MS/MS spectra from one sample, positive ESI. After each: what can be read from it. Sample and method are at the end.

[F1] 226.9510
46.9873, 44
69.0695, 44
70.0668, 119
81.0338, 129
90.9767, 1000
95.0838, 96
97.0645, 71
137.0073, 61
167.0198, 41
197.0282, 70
Unknown.

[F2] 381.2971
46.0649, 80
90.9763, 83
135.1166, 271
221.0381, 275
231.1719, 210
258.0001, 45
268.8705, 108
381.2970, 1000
Fragments with one fitting formula: 135.1166 C10H15+, 46.0649 C2H8N+.

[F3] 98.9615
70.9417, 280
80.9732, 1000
Likely inorganic or metal-containing ion. Estimated probability 0.80.

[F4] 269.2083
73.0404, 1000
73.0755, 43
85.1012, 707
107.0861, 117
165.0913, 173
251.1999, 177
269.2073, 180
Fragments with one fitting formula: 85.1012 C6H13+.

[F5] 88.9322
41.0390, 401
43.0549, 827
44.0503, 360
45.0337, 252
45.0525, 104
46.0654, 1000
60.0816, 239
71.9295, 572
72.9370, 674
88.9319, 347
Probably not a sample metabolite as such: iron adduct ion, FeHO2+. Estimated probability 0.97.

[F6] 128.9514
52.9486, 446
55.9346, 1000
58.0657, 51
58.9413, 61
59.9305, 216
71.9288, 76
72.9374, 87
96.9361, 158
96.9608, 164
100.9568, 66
Likely inorganic or metal-containing ion. Estimated probability 0.80.

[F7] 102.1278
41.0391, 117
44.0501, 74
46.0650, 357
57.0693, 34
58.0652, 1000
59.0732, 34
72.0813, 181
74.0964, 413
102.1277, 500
[M+H]+ of C6H15N, probably Triethylamine, CCN(CC)CC. Class: Organonitrogen compounds. Estimated probability 0.80.
Structure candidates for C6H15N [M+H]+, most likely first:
  Triethylamine, CCN(CC)CC, p=0.80
  not listed, p=0.20
Annotated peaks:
  102.1277 = C6H16N+ precursor
  74.0964 = C4H12N+ (C2H4 lost)
  72.0813 = C4H10N+ (C2H6 lost)
  58.0652 = C3H8N+ (C3H8 lost)
  46.0650 = C2H8N+ (C4H8 lost)
  44.0501 = C2H6N+ (C4H10 lost)
  41.0391 = C3H5+ (C3H11N lost)

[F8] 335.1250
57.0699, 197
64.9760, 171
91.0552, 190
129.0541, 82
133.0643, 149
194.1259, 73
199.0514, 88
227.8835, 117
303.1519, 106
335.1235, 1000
[M+Na]+ of C19H20O4; a weak lead is Benzyl butyl phthalate, CCCCOC(=O)c1ccccc1C(=O)OCc1ccccc1 or something close to it.

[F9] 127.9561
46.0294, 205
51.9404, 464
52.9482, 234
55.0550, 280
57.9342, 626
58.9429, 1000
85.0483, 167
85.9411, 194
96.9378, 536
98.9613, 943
Likely inorganic or metal-containing ion. Estimated probability 0.80.

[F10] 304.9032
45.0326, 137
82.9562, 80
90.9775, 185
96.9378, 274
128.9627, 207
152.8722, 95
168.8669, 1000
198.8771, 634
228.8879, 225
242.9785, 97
Likely inorganic or metal-containing ion. Estimated probability 0.80.

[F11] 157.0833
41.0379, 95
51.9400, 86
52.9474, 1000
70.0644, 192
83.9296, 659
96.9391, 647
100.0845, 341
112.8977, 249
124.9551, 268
Likely inorganic or metal-containing ion. Estimated probability 0.80.

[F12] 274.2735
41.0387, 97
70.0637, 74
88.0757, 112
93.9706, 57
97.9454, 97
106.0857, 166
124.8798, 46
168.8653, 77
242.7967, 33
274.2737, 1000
Composition C16H36NO2+; not identified further.

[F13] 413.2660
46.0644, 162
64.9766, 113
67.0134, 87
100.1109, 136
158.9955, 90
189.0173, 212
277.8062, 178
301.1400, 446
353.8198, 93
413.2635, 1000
[M+Na]+ of C24H38O4; a weak lead is Diisooctyl phthalate, CC(C)CCCCCOC(=O)c1ccccc1C(=O)OCCCCCC(C)C or something close to it.

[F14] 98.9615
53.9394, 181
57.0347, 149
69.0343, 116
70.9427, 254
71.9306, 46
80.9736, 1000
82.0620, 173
Likely inorganic or metal-containing ion. Estimated probability 0.80.

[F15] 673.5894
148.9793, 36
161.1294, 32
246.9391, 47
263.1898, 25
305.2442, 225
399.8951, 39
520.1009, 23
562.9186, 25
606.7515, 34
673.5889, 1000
A weak lead: CE 18:1, C45H78O2, [M+Na]+. Estimated probability 0.57.
Annotated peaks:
  673.5889 = C45H78NaO2+ precursor
  305.2442 = C18H34NaO2+

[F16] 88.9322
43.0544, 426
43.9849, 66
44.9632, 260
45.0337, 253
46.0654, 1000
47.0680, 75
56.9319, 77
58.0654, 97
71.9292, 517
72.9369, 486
Probably not a sample metabolite as such: iron adduct ion, FeHO2+. Estimated probability 0.97.

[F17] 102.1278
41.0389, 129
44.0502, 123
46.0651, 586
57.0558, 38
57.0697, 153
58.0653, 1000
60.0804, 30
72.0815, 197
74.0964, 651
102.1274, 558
[M+H]+ of C6H15N, probably Triethylamine, CCN(CC)CC. Class: Organonitrogen compounds. Estimated probability 0.80.
Structure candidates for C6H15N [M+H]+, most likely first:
  Triethylamine, CCN(CC)CC, p=0.80
  not listed, p=0.20
Annotated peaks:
  102.1274 = C6H16N+ precursor
  74.0964 = C4H12N+ (C2H4 lost)
  72.0815 = C4H10N+ (C2H6 lost)
  58.0653 = C3H8N+ (C3H8 lost)
  57.0697 = C4H9+ (C2H7N lost)
  46.0651 = C2H8N+ (C4H8 lost)
  44.0502 = C2H6N+ (C4H10 lost)
  41.0389 = C3H5+ (C3H11N lost)

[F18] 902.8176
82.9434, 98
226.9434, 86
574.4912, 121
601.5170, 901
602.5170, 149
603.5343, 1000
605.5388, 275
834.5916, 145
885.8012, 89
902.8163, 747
Ion formula probably C57H108NO6+. This spectrum alone may not be enough to confirm it. Estimated probability 0.65.
Annotated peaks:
  902.8163 = C57H108NO6+ precursor
  605.5388 = C38H71NO4+•
  603.5343 = C39H71O4+
  601.5170 = C39H69O4+

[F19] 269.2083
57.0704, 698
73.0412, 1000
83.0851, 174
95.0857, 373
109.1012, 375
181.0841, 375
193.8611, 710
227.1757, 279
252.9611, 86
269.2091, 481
Fragments with one fitting formula: 57.0704 C4H9+.

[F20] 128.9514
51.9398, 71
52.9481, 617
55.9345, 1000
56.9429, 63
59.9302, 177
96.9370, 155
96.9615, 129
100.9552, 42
Likely inorganic or metal-containing ion. Estimated probability 0.80.

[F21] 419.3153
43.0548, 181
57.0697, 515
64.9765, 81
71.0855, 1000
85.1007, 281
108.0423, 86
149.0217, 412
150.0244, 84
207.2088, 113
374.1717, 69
Ion formula probably C26H43O4+. This spectrum alone may not be enough to confirm it. Estimated probability 0.77.
Annotated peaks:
  85.1007 = C6H13+
  71.0855 = C5H11+
  57.0697 = C4H9+
  43.0548 = C3H7+

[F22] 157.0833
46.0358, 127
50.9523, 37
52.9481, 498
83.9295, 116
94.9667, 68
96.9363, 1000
Likely inorganic or metal-containing ion. Estimated probability 0.80.

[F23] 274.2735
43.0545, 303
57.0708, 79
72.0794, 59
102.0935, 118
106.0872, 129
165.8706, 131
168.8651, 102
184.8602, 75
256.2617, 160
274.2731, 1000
Ion C16H36NO2+, likely [M+H]+ of C16H35NO2; structure open.

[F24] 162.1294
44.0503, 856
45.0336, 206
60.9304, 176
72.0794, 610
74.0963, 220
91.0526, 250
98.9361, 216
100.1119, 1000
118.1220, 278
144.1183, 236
Precursor loses H2O to 144.1183. Fragments with one fitting formula: 100.1119 C6H14N+, 74.0963 C4H12N+.

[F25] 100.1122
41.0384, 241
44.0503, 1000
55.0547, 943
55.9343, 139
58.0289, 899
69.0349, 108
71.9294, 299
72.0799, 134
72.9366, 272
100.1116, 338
Ion formula probably C6H14N+. This spectrum alone may not be enough to confirm it. Estimated probability 0.84.
Structure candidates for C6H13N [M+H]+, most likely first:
  CC1CCCCN1, p=0.09
  Cyclohexylamine, NC1CCCCC1, p=0.05
  not listed, p=0.86
Annotated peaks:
  100.1116 = C6H14N+ precursor
  72.0799 = C4H10N+ (C2H4 lost)
  55.0547 = C4H7+ (C2H7N lost)
  44.0503 = C2H6N+ (C4H8 lost)
  41.0384 = C3H5+ (C3H9N lost)

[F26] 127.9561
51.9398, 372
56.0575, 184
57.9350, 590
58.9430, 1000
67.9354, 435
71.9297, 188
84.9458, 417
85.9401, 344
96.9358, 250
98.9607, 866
Likely inorganic or metal-containing ion. Estimated probability 0.80.

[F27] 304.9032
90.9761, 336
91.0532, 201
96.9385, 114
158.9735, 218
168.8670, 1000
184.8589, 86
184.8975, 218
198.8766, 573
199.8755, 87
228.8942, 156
Likely inorganic or metal-containing ion. Estimated probability 0.65.

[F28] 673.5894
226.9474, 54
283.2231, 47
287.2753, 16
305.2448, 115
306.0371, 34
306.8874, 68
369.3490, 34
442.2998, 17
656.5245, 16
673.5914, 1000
A weak lead: CE 18:1, C45H78O2, [M+Na]+.

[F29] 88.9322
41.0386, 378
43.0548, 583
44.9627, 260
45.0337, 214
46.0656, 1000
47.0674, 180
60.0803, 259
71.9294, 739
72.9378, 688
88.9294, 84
Probably not a sample metabolite as such: iron adduct ion, FeHO2+. Estimated probability 0.97.

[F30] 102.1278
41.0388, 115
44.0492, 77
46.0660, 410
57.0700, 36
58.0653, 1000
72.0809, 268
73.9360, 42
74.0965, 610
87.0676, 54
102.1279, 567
[M+H]+ of C6H15N, probably Triethylamine, CCN(CC)CC. Class: Organonitrogen compounds. Estimated probability 0.80.
Structure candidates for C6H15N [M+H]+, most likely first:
  Triethylamine, CCN(CC)CC, p=0.80
  not listed, p=0.20
Annotated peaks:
  102.1279 = C6H16N+ precursor
  74.0965 = C4H12N+ (C2H4 lost)
  72.0809 = C4H10N+ (C2H6 lost)
  58.0653 = C3H8N+ (C3H8 lost)
  46.0660 = C2H8N+ (C4H8 lost)
  44.0492 = C2H6N+ (C4H10 lost)
  41.0388 = C3H5+ (C3H11N lost)

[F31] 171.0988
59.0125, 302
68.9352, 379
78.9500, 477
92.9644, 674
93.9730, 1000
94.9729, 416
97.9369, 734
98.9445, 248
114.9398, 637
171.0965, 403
Unknown.

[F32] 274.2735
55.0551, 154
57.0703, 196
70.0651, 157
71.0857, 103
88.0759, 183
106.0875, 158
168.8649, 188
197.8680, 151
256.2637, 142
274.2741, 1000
[M+H]+ of C16H35NO2; a weak lead is Lauryldiethanolamine, CCCCCCCCCCCCN(CCO)CCO or something close to it.

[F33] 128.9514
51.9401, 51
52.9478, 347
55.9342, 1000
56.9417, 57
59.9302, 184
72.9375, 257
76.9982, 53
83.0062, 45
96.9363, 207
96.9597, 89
Likely inorganic or metal-containing ion. Estimated probability 0.80.

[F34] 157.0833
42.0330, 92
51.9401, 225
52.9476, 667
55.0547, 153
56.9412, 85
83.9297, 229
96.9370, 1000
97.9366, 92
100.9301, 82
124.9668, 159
Likely inorganic or metal-containing ion. Estimated probability 0.80.

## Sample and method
Organism or sample type: Homo sapiens
Instrument: 6545 Q-TOF LC/MS
Study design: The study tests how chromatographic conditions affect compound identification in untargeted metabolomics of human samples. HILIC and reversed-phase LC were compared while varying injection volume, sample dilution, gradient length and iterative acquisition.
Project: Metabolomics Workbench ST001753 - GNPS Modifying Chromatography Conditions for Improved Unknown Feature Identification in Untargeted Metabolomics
